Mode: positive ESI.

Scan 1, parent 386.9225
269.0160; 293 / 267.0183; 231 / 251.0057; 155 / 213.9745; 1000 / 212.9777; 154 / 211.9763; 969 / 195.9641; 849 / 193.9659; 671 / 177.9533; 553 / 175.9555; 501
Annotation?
Likely inorganic or metal-containing ion. Elutes at 61 s.

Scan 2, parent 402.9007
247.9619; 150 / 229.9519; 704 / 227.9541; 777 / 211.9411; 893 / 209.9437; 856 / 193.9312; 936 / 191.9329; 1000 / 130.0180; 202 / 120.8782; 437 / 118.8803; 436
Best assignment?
Likely inorganic or metal-containing ion. Elutes at 62 s.

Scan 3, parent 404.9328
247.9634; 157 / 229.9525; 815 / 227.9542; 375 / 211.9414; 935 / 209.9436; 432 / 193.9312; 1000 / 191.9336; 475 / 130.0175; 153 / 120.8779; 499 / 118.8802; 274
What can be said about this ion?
Likely inorganic or metal-containing ion. Elutes at 62 s.

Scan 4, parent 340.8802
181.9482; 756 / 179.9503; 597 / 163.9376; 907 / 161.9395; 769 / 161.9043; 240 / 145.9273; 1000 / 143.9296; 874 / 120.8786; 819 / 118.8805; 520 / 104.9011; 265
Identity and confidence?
Likely inorganic or metal-containing ion. Elutes at 64 s.

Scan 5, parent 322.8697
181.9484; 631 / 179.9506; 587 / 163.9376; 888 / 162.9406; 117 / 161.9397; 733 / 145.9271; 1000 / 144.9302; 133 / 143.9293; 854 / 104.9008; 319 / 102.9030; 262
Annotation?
Likely inorganic or metal-containing ion. Elutes at 65 s.

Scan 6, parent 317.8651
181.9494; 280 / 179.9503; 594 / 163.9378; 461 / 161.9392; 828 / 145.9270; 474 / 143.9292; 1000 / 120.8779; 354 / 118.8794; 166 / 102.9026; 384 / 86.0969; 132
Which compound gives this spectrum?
Likely inorganic or metal-containing ion. Elutes at 66 s.

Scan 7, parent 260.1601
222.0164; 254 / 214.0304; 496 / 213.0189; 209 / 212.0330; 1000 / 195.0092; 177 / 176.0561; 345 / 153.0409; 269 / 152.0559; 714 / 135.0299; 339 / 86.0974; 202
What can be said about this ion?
No confident match or formula. Elutes at 68 s.

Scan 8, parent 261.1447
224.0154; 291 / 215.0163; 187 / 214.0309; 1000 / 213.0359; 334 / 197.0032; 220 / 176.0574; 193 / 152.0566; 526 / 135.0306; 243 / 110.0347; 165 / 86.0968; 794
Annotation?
The ion is C11H21N2O5+. A better scan would help confirm this. Much of the strong signal is not assigned to this ion. Elutes at 69 s.

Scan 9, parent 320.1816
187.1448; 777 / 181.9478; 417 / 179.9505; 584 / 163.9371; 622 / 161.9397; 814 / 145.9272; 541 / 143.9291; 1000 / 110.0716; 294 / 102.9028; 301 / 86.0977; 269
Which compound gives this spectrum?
By mass alone: 110.0716 C5H8N3+. Elutes at 69 s.

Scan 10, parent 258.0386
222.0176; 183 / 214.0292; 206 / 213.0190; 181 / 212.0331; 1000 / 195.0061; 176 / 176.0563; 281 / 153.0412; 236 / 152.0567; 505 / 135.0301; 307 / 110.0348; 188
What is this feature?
C8H9ClN5O3+; most likely C8H8ClN5O3 as [M+H]+. No structure assigned. Elutes at 70 s.
Assigned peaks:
- 110.0348 C4H4N3O+
- 135.0301 C5H3N4O+
- 152.0567 C5H6N5O+
- 153.0412 C5H5N4O2+
- 176.0563 C7H6N5O+ (loss of CH3ClO2)
- 212.0331 C7H7ClN5O+ (loss of CH2O2)
- 222.0176 C8H5ClN5O+ (loss of 2 H2O)

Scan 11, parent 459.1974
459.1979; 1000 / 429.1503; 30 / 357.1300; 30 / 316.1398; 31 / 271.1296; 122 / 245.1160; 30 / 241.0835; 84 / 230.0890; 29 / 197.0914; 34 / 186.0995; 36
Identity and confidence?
Not annotated. Elutes at 77 s.

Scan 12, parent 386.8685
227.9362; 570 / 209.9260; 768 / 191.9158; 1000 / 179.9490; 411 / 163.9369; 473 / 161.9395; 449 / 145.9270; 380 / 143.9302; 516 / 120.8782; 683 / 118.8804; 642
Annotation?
Likely inorganic or metal-containing ion. Elutes at 89 s.

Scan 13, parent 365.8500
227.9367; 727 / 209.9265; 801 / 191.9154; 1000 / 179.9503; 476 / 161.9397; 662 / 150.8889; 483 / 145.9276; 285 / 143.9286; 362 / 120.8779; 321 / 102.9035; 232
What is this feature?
Likely inorganic or metal-containing ion. Elutes at 90 s.

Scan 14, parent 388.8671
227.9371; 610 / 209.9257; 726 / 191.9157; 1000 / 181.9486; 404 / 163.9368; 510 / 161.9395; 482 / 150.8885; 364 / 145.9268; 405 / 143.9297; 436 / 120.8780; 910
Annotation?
Likely inorganic or metal-containing ion. Elutes at 90 s.

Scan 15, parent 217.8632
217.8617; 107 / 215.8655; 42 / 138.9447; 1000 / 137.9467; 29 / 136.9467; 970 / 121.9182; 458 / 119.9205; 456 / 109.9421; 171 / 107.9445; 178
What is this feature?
Likely inorganic or metal-containing ion. Elutes at 93 s.

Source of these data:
Organism: Asparagopsis taxiformis
Acquired on: maXis
Preparation in this study: 50% methanol/water extracts of dried seaweed; LC-MS/MS on a Bruker maXis qTOF.
Extract: 50% methanol/water
Material: seaweed thallus
Data set: Macroalgae samples from Kona, HI
MassIVE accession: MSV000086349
